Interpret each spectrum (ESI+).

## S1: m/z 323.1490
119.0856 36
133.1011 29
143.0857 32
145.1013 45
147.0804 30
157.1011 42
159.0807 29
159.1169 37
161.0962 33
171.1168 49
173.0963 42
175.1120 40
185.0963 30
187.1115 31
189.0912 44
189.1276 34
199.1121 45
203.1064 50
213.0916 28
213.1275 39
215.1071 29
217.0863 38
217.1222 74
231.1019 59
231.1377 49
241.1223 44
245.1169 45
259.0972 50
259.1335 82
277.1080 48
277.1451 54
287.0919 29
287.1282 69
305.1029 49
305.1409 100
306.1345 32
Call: Mass differences fit 2 H2O to 287.1282, C2H6O to 277.1080, CH2O2 + H2O to 259.1335, C6H10O5 to 161.0962. By mass alone: 171.1168 C13H15+, 159.1169 C12H15+, 157.1011 C12H13+, 145.1013 C11H13+, 143.0857 C11H11+, 133.1011 C10H13+, 119.0856 C9H11+. No confident formula. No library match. RT = 279 s

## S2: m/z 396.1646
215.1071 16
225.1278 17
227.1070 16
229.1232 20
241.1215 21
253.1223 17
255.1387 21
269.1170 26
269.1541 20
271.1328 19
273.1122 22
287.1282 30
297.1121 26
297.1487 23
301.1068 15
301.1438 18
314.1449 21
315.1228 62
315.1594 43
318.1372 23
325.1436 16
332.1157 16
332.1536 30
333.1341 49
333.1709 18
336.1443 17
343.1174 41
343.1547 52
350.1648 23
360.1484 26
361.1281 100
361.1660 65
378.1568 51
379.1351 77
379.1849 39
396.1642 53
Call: Likely formula C19H22O8 ([M+NH4]+, ion C19H26NO8+). RT = 285 s.
Peak assignments: 396.1642 C19H26NO8+ (precursor) | 361.1281 C19H21O7+ (H2O + NH3 lost) | 343.1174 C19H19O6+ (2 H2O + NH3 lost) | 336.1443 C17H22NO6+ (C2H4O2 lost) | 333.1341 C18H21O6+ (CH5NO2 lost) | 315.1228 C18H19O5+ (CH7NO3 lost) | 301.1438 C18H21O4+ (CH5NO4 lost) | 301.1068 C17H17O5+ (C2H9NO3 lost) | 297.1121 C18H17O4+ (CH9NO4 lost) | 287.1282 C17H19O4+ | 273.1122 C16H17O4+ | 271.1328 C17H19O3+ | 269.1541 C18H21O2+ | 269.1170 C17H17O3+ | 255.1387 C17H19O2+ | 253.1223 C17H17O2+ | 241.1215 C16H17O2+ | 229.1232 C15H17O2+ | 227.1070 C15H15O2+ | 225.1278 C16H17O+ | 215.1071 C14H15O2+

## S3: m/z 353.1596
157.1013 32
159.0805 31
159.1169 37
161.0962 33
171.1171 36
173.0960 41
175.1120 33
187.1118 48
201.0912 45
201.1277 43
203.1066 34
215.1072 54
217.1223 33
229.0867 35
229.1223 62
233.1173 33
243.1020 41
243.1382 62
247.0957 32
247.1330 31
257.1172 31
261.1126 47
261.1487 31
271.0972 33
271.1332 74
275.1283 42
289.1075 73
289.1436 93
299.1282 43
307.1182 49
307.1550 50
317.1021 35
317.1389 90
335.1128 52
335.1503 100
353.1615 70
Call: Likely formula C18H24O7 ([M+H]+, ion C18H25O7+). RT = 288 s.
Candidates for C18H24O7 [M+H]+, with the chance of each: CC(O)C1OC(=O)CC2C1CC1OC(=O)C3(C)C(O)C4OC4C2(C)C13 (in silico) 0.11 | C=C(C)C1C2OC(=O)C1C1(O)C3OC3C3(CCC(C)(O)O3)C1(C)C2O 0.04 | CC(O)C1OC(=O)CC2C3(C)CC(O)CC4(C)C(=O)OC(C43)C3OC132 (in silico) 0.03 | none of these 0.82
Peak assignments: 353.1615 C18H25O7+ (precursor) | 317.1389 C18H21O5+ (2 H2O lost) | 307.1550 C17H23O5+ (CH2O2 lost) | 307.1182 C16H19O6+ (C2H6O lost) | 299.1282 C18H19O4+ (3 H2O lost) | 289.1436 C17H21O4+ (CH2O2 + H2O lost) | 289.1075 C16H17O5+ (C2H8O2 lost) | 275.1283 C16H19O4+ (C2H6O3 lost) | 271.1332 C17H19O3+ (CH6O4 lost) | 271.0972 C16H15O4+ (C2H10O3 lost) | 261.1487 C16H21O3+ (C2H4O4 lost) | 261.1126 C15H17O4+ (C3H8O3 lost) | 257.1172 C16H17O3+ (C2H8O4 lost) | 247.1330 C15H19O3+ | 243.1382 C16H19O2+ | 243.1020 C15H15O3+ | 233.1173 C14H17O3+ | 229.1223 C15H17O2+ | 217.1223 C14H17O2+ | 215.1072 C14H15O2+ | 203.1066 C13H15O2+ | 201.1277 C14H17O+ | 201.0912 C13H13O2+ | 187.1118 C13H15O+ | 175.1120 C12H15O+ | 173.0960 C12H13O+ | 171.1171 C13H15+ | 161.0962 C11H13O+ | 159.1169 C12H15+ | 159.0805 C11H11O+ | 157.1013 C12H13+

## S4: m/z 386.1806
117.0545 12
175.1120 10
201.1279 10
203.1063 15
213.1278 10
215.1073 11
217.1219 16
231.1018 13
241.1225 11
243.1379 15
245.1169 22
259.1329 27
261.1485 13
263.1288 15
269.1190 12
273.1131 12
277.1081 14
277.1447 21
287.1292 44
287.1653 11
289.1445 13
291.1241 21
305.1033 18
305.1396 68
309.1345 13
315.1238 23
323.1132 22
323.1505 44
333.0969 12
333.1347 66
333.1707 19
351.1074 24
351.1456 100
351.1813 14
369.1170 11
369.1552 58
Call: Likely formula C18H24O8 ([M+NH4]+, ion C18H28NO8+). RT = 294 s.
Peak assignments: 369.1552 C18H25O8+ (NH3 lost) | 323.1132 C16H19O7+ (C2H9NO lost) | 315.1238 C18H19O5+ (H9NO3 lost) | 309.1345 C16H21O6+ (C2H7NO2 lost) | 305.1396 C17H21O5+ (CH7NO3 lost) | 289.1445 C17H21O4+ (CH7NO4 lost) | 277.1447 C16H21O4+ | 277.1081 C15H17O5+ | 273.1131 C16H17O4+ | 263.1288 C15H19O4+ | 261.1485 C16H21O3+ | 259.1329 C16H19O3+ | 245.1169 C15H17O3+ | 243.1379 C16H19O2+ | 241.1225 C16H17O2+ | 217.1219 C14H17O2+ | 213.1278 C15H17O+ | 203.1063 C13H15O2+ | 201.1279 C14H17O+ | 175.1120 C12H15O+ | 117.0545 C5H9O3+

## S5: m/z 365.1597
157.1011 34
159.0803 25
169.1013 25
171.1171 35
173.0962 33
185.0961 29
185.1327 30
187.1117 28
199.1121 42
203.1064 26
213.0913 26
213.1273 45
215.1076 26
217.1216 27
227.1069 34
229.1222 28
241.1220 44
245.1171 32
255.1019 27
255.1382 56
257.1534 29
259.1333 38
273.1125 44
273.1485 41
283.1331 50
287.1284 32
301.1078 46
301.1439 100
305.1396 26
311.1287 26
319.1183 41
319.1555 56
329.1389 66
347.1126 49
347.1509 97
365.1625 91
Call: Mass differences fit 2 H2O to 329.1389, CH2O2 to 319.1555, C2H6O to 319.1183, CH2O2 + H2O to 301.1439. By mass alone: 171.1171 C13H15+, 169.1013 C13H13+, 159.0803 C11H11O+, 157.1011 C12H13+. No confident formula. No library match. RT = 292 s

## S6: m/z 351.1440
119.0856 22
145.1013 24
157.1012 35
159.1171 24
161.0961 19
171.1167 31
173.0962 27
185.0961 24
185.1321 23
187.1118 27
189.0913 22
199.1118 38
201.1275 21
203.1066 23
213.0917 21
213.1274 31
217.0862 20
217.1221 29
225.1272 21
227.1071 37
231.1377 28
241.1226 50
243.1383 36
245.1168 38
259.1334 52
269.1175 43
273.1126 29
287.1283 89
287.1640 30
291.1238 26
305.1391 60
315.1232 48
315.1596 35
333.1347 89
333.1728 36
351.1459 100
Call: Likely formula C18H22O7 ([M+H]+, ion C18H23O7+). RT = 294 s.
Peak assignments: 351.1459 C18H23O7+ (precursor) | 315.1232 C18H19O5+ (2 H2O lost) | 305.1391 C17H21O5+ (CH2O2 lost) | 291.1238 C16H19O5+ (C2H4O2 lost) | 287.1283 C17H19O4+ (CH2O2 + H2O lost) | 273.1126 C16H17O4+ (C2H6O3 lost) | 269.1175 C17H17O3+ (CH6O4 lost) | 259.1334 C16H19O3+ (C2H4O4 lost) | 245.1168 C15H17O3+ | 243.1383 C16H19O2+ | 241.1226 C16H17O2+ | 231.1377 C15H19O2+ | 227.1071 C15H15O2+ | 225.1272 C16H17O+ | 217.1221 C14H17O2+ | 217.0862 C13H13O3+ | 213.1274 C15H17O+ | 213.0917 C14H13O2+ | 203.1066 C13H15O2+ | 201.1275 C14H17O+ | 199.1118 C14H15O+ | 189.0913 C12H13O2+ | 187.1118 C13H15O+ | 185.1321 C14H17+ | 185.0961 C13H13O+ | 173.0962 C12H13O+ | 171.1167 C13H15+ | 161.0961 C11H13O+ | 159.1171 C12H15+ | 157.1012 C12H13+ | 145.1013 C11H13+ | 119.0856 C9H11+

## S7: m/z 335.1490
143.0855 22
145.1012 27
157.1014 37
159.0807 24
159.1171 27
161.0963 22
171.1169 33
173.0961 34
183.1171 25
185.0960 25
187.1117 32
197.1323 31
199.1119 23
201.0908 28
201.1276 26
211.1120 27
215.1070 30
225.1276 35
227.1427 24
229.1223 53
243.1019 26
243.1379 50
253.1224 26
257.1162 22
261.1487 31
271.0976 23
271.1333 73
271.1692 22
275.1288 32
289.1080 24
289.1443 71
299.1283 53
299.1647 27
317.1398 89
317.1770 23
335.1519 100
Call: Mass differences fit H2O to 317.1398, 2 H2O to 299.1283, CH2O2 to 289.1443, CH2O2 + H2O to 271.1333. By mass alone: 171.1169 C13H15+, 159.1171 C12H15+, 157.1014 C12H13+, 145.1012 C11H13+, 143.0855 C11H11+. No confident formula. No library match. RT = 303 s

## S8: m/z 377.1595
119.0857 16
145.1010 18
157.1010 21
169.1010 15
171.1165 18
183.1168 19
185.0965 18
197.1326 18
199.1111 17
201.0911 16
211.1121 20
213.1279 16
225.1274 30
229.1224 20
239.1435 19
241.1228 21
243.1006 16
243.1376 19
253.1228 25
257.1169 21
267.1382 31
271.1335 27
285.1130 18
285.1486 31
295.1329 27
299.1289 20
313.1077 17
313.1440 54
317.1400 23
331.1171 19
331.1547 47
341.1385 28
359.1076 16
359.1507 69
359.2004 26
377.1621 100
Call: Mass differences fit 2 H2O to 341.1385, CH2O2 to 331.1547, C2H6O to 331.1171, CH2O2 + H2O to 313.1440. By mass alone: 171.1165 C13H15+, 169.1010 C13H13+, 157.1010 C12H13+, 145.1010 C11H13+, 119.0857 C9H11+. No confident formula. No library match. RT = 301 s

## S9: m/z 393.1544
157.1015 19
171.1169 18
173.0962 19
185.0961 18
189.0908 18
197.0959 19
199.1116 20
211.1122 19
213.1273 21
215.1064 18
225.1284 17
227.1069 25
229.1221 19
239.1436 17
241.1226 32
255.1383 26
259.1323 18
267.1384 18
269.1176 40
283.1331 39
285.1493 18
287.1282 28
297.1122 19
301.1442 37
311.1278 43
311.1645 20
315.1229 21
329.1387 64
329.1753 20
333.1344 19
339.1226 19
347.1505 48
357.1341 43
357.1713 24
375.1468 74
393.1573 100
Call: Mass differences fit 2 H2O to 357.1341, 3 H2O to 339.1226, C2H4O2 to 333.1344, CH2O2 + H2O to 329.1387. By mass alone: 171.1169 C13H15+, 157.1015 C12H13+. No confident formula. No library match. RT = 283 s

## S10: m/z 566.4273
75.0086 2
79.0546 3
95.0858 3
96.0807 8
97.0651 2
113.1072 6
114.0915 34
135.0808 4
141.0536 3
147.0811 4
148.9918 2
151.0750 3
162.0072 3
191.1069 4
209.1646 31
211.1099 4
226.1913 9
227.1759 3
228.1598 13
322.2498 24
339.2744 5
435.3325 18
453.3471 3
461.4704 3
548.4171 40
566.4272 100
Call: [M+H]+ of C30H55N5O5; best candidate, uncertain: O=C1CCCCCNC(=O)CCCCCNC(=O)CCCCCNC(=O)CCCCCNC(=O)CCCCCN1. RT = 295 s.
Candidates for C30H55N5O5 [M+H]+, with the chance of each: O=C1CCCCCNC(=O)CCCCCNC(=O)CCCCCNC(=O)CCCCCNC(=O)CCCCCN1 0.57 | none of these 0.43
Peak assignments: 566.4272 C30H56N5O5+ (precursor) | 548.4171 C30H54N5O4+ (H2O lost) | 453.3471 C29H45N2O2+ | 435.3325 C24H43N4O3+ | 322.2498 C18H32N3O2+ | 228.1598 C12H22NO3+ | 227.1759 C12H23N2O2+ | 226.1913 C12H24N3O+ | 211.1099 C13H13N3+• | 209.1646 C12H21N2O+ | 191.1069 C12H15O2+ | 151.0750 C9H11O2+ | 147.0811 C10H11O+ | 135.0808 C9H11O+ | 114.0915 C6H12NO+ | 113.1072 C6H13N2+ | 97.0651 C6H9O+ | 96.0807 C6H10N+ | 95.0858 C7H11+ | 79.0546 C6H7+ | 75.0086 C2H3O3+

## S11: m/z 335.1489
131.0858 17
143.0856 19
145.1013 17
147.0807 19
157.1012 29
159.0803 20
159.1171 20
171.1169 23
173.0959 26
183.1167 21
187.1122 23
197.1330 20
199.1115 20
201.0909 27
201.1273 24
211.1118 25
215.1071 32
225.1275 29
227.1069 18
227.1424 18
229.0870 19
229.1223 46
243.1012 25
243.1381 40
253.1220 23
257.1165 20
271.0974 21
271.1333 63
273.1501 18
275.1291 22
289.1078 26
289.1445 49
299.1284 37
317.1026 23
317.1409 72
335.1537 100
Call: Mass differences fit 2 H2O to 299.1284, CH2O2 to 289.1445, C2H6O to 289.1078, CH2O2 + H2O to 271.1333. By mass alone: 173.0959 C12H13O+, 171.1169 C13H15+, 159.1171 C12H15+, 159.0803 C11H11O+, 157.1012 C12H13+, 145.1013 C11H13+, 143.0856 C11H11+, 131.0858 C10H11+. No confident formula. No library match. RT = 282 s

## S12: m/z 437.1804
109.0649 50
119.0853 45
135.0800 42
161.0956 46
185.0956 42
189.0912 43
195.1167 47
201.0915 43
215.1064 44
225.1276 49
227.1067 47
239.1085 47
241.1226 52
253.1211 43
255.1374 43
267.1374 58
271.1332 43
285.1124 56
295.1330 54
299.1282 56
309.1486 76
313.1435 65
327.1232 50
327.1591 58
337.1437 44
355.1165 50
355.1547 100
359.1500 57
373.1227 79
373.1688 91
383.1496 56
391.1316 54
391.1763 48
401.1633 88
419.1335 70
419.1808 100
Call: Likely formula C22H28O9 ([M+H]+, ion C22H29O9+). RT = 289 s.
Peak assignments: 391.1763 C21H27O7+ (CH2O2 lost) | 383.1496 C22H23O6+ (3 H2O lost) | 359.1500 C20H23O6+ (C2H6O3 lost) | 355.1547 C21H23O5+ (CH6O4 lost) | 337.1437 C21H21O4+ | 327.1591 C20H23O4+ | 327.1232 C19H19O5+ | 313.1435 C19H21O4+ | 309.1486 C20H21O3+ | 299.1282 C18H19O4+ | 295.1330 C19H19O3+ | 285.1124 C17H17O4+ | 271.1332 C17H19O3+ | 267.1374 C18H19O2+ | 255.1374 C17H19O2+ | 241.1226 C16H17O2+ | 227.1067 C15H15O2+ | 225.1276 C16H17O+ | 215.1064 C14H15O2+ | 201.0915 C13H13O2+ | 195.1167 C15H15+ | 189.0912 C12H13O2+ | 185.0956 C13H13O+ | 161.0956 C11H13O+ | 135.0800 C9H11O+ | 119.0853 C9H11+ | 109.0649 C7H9O+

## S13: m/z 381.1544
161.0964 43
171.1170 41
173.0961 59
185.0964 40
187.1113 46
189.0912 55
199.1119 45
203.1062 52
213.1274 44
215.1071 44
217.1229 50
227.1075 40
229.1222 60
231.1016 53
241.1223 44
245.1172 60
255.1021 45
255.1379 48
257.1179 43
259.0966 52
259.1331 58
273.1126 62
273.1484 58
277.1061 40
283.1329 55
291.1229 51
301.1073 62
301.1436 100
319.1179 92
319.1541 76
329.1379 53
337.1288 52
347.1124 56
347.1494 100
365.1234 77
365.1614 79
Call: Likely formula C19H24O8 ([M+H]+, ion C19H25O8+). RT = 288 s.
Peak assignments: 365.1234 C18H21O8+ (CH4 lost) | 347.1124 C18H19O7+ (CH6O lost) | 337.1288 C17H21O7+ (C2H4O lost) | 319.1541 C18H23O5+ (CH2O3 lost) | 319.1179 C17H19O6+ (C2H6O2 lost) | 301.1436 C18H21O4+ (CH4O4 lost) | 301.1073 C17H17O5+ (C2H8O3 lost) | 291.1229 C16H19O5+ (C3H6O3 lost) | 283.1329 C18H19O3+ (CH6O5 lost) | 273.1484 C17H21O3+ | 273.1126 C16H17O4+ | 259.1331 C16H19O3+ | 259.0966 C15H15O4+ | 257.1179 C16H17O3+ | 255.1379 C17H19O2+ | 255.1021 C16H15O3+ | 245.1172 C15H17O3+ | 241.1223 C16H17O2+ | 231.1016 C14H15O3+ | 229.1222 C15H17O2+ | 227.1075 C15H15O2+ | 217.1229 C14H17O2+ | 215.1071 C14H15O2+ | 213.1274 C15H17O+ | 203.1062 C13H15O2+ | 199.1119 C14H15O+ | 189.0912 C12H13O2+ | 187.1113 C13H15O+ | 185.0964 C13H13O+ | 173.0961 C12H13O+ | 171.1170 C13H15+ | 161.0964 C11H13O+

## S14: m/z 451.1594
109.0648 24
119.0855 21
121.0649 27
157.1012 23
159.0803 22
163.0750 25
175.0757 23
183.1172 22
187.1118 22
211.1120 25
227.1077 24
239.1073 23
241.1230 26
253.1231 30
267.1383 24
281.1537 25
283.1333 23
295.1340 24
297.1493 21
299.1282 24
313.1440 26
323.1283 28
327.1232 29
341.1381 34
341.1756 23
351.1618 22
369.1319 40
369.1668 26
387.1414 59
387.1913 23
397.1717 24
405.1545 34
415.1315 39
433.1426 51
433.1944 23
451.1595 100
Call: Likely formula C22H26O10 ([M+H]+, ion C22H27O10+). This scan alone may not settle the call. RT = 287 s.
Peak assignments: 451.1595 C22H27O10+ (precursor) | 405.1545 C21H25O8+ (CH2O2 lost) | 341.1381 C20H21O5+ | 327.1232 C19H19O5+ | 323.1283 C20H19O4+ | 313.1440 C19H21O4+ | 299.1282 C18H19O4+ | 297.1493 C19H21O3+ | 295.1340 C19H19O3+ | 283.1333 C18H19O3+ | 281.1537 C19H21O2+ | 267.1383 C18H19O2+ | 253.1231 C17H17O2+ | 241.1230 C16H17O2+ | 239.1073 C16H15O2+ | 227.1077 C15H15O2+ | 211.1120 C15H15O+ | 187.1118 C13H15O+ | 183.1172 C14H15+ | 175.0757 C11H11O2+ | 163.0750 C10H11O2+ | 159.0803 C11H11O+ | 157.1012 C12H13+ | 121.0649 C8H9O+ | 119.0855 C9H11+ | 109.0648 C7H9O+

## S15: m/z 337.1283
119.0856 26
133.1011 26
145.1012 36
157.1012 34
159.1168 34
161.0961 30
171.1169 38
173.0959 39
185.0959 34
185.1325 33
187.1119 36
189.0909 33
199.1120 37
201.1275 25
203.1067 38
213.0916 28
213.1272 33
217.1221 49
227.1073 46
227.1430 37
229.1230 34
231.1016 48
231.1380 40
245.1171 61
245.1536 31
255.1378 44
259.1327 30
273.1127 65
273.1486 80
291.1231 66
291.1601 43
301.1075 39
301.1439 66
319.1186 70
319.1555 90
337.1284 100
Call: The ion is C17H21O7+. RT = 294 s.
Peak assignments: 337.1284 C17H21O7+ (precursor) | 319.1186 C17H19O6+ (H2O lost) | 301.1075 C17H17O5+ (2 H2O lost) | 291.1231 C16H19O5+ (CH2O2 lost) | 273.1127 C16H17O4+ (CH2O2 + H2O lost) | 259.1327 C16H19O3+ (CH2O4 lost) | 245.1171 C15H17O3+ (C2H4O4 lost) | 231.1380 C15H19O2+ | 231.1016 C14H15O3+ | 229.1230 C15H17O2+ | 227.1073 C15H15O2+ | 217.1221 C14H17O2+ | 213.1272 C15H17O+ | 213.0916 C14H13O2+ | 203.1067 C13H15O2+ | 201.1275 C14H17O+ | 199.1120 C14H15O+ | 189.0909 C12H13O2+ | 187.1119 C13H15O+ | 185.1325 C14H17+ | 185.0959 C13H13O+ | 173.0959 C12H13O+ | 171.1169 C13H15+ | 161.0961 C11H13O+ | 159.1168 C12H15+ | 157.1012 C12H13+ | 145.1012 C11H13+ | 133.1011 C10H13+ | 119.0856 C9H11+

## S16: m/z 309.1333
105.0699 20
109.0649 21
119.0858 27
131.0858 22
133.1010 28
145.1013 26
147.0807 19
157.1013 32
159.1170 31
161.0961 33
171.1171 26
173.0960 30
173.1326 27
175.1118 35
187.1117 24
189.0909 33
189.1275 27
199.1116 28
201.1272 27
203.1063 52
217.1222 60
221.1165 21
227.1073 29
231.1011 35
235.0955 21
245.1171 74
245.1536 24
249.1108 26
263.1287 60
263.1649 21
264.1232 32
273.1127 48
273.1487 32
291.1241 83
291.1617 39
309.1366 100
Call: Mass differences fit H2O to 291.1241, 2 H2O to 273.1127, CH2O2 to 263.1287, CH2O2 + H2O to 245.1171. By mass alone: 173.1326 C13H17+, 171.1171 C13H15+, 159.1170 C12H15+, 157.1013 C12H13+, 145.1013 C11H13+, 133.1010 C10H13+, 131.0858 C10H11+, 119.0858 C9H11+, 109.0649 C7H9O+, 105.0699 C8H9+. No confident formula. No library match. RT = 286 s

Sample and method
Source given for the study: environmental samples
Instrument: Q Exactive
Latitude and longitude as deposited: 18.50 N, 108.50 W
Setting: AMZ
Extract: solid phase extraction (PPL), methanol
Material: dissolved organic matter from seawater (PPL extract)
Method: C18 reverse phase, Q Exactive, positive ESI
Study: Lab ETNP 2017 and 2018
